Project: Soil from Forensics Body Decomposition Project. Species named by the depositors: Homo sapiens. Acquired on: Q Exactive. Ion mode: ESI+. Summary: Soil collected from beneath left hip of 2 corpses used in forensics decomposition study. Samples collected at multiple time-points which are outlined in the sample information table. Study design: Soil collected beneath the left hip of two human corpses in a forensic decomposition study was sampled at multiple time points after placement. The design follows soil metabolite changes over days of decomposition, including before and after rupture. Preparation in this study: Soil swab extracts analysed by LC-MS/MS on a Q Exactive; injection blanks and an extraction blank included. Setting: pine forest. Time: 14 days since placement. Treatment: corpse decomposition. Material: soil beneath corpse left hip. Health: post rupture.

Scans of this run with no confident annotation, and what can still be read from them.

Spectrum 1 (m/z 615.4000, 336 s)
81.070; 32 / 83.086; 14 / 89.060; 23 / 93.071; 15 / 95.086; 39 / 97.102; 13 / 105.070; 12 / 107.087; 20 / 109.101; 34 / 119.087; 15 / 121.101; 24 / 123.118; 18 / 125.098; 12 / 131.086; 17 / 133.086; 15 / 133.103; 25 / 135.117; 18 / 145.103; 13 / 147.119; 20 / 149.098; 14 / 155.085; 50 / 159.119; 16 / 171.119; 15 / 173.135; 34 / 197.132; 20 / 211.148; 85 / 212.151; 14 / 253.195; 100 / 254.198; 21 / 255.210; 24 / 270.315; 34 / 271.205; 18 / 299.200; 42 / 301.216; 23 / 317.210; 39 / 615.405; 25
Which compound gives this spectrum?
By mass alone: 155.085 C12H11+, 131.086 C10H11+, 109.101 C8H13+, 105.070 C8H9+, 97.102 C7H13+, 95.086 C7H11+, 89.060 C4H9O2+, 83.086 C6H11+, 81.070 C6H9+. No confident formula. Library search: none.

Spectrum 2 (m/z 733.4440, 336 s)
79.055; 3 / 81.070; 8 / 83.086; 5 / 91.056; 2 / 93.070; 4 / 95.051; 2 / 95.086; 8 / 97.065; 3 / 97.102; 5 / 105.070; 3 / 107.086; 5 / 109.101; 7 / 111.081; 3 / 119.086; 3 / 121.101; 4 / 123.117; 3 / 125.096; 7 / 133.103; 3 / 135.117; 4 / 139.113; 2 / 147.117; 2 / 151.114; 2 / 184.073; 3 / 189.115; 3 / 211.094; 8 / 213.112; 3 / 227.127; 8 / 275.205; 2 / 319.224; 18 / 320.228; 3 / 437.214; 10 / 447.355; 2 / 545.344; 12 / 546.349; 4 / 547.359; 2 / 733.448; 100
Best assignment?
Ion formula probably C39H66NaO11+.
Annotated peaks: 79.055: C6H7+; 81.070: C6H9+; 83.086: C6H11+; 93.070: C7H9+; 95.086: C7H11+; 97.065: C6H9O+; 97.102: C7H13+; 105.070: C8H9+; 107.086: C8H11+; 109.101: C8H13+; 111.081: C7H11O+; 119.086: C9H11+; 123.117: C9H15+; 125.096: C8H13O+; 147.117: C11H15+; 184.073: C9H12O4+•; 211.094: C9H16NaO4+; 227.127: C12H19O4+; 319.224: C18H32NaO3+; 437.214: C21H34NaO8+; 545.344: C30H50NaO7+; 547.359: C30H52NaO7+; 733.448: C39H66NaO11+ precursor

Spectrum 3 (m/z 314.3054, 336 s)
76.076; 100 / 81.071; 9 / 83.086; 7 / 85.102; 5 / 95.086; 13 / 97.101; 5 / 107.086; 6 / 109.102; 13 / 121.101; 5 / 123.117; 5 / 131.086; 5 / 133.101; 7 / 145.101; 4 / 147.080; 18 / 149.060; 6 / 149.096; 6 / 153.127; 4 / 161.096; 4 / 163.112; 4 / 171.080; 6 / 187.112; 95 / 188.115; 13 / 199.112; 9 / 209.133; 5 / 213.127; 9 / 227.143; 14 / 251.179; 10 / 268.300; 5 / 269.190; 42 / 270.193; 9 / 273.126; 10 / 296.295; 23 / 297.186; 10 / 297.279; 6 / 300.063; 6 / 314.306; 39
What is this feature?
A weak lead: FA 16:0 amide of isopropanolamine, C19H39NO2, [M+H]+.

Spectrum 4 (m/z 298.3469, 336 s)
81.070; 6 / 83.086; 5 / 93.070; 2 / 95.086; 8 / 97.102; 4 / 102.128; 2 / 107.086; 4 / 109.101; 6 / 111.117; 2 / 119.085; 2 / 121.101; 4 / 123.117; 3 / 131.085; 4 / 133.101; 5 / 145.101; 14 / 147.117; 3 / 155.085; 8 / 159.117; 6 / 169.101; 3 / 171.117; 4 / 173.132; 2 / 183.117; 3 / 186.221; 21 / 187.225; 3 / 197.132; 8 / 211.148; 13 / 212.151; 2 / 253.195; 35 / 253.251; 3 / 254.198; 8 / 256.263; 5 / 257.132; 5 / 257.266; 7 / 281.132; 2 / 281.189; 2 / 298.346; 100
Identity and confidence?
The ion is C20H44N+.

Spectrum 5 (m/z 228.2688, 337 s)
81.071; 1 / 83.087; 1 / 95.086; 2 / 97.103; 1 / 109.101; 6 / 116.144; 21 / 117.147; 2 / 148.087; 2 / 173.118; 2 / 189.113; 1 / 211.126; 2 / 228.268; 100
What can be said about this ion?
The ion is C15H34N+. This scan alone may not settle the call. (p = 0.96).
Annotated peaks: 116.144: C7H18N+; 228.268: C15H34N+ precursor

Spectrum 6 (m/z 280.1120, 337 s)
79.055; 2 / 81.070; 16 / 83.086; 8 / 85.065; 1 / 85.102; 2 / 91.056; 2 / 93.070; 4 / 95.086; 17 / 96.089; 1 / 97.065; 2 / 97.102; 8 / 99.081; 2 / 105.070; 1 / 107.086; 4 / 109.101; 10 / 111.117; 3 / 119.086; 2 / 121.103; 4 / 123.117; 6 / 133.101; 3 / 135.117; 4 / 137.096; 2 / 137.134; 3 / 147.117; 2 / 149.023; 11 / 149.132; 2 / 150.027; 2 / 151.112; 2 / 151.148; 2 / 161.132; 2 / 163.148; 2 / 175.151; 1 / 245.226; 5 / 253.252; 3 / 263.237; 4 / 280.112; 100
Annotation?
By mass alone: 161.132 C12H17+, 149.132 C11H17+, 147.117 C11H15+, 123.117 C9H15+, 119.086 C9H11+, 111.117 C8H15+, 109.101 C8H13+, 107.086 C8H11+, 105.070 C8H9+, 97.102 C7H13+, 95.086 C7H11+, 93.070 C7H9+, 85.102 C6H13+, 85.065 C5H9O+, 83.086 C6H11+, 81.070 C6H9+, 79.055 C6H7+. Ranked ion formulas (unconfirmed): C13H18N3O2S+ (score 0.37, explains 79%). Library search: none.

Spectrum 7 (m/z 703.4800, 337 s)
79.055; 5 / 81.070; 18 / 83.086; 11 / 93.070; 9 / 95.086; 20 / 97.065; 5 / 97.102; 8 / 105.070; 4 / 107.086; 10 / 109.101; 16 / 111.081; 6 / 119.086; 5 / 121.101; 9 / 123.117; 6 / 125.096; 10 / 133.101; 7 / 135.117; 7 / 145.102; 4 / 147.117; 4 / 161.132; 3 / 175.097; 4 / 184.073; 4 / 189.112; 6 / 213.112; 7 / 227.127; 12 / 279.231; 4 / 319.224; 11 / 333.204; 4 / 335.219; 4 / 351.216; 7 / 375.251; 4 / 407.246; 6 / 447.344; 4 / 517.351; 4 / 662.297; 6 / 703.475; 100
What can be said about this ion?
By mass alone: 161.132 C12H17+, 147.117 C11H15+, 145.102 C11H13+, 123.117 C9H15+, 119.086 C9H11+, 109.101 C8H13+, 107.086 C8H11+, 105.070 C8H9+, 97.102 C7H13+, 95.086 C7H11+, 93.070 C7H9+, 83.086 C6H11+, 81.070 C6H9+, 79.055 C6H7+. Ranked ion formulas (unconfirmed): C41H67O9+ (score 0.30, explains 90%). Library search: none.

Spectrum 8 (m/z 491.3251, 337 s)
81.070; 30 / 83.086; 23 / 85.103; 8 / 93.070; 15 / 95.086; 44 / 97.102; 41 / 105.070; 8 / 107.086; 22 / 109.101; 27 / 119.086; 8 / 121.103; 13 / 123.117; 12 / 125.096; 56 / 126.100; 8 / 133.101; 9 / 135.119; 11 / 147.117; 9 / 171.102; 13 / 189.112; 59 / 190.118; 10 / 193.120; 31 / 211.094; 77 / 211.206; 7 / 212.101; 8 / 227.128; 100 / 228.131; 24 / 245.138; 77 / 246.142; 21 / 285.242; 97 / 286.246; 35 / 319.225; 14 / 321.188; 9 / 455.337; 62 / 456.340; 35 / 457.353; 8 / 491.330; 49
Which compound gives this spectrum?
By mass alone: 147.117 C11H15+, 123.117 C9H15+, 119.086 C9H11+, 109.101 C8H13+, 107.086 C8H11+, 105.070 C8H9+, 97.102 C7H13+, 95.086 C7H11+, 93.070 C7H9+, 83.086 C6H11+, 81.070 C6H9+. No confident formula. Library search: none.
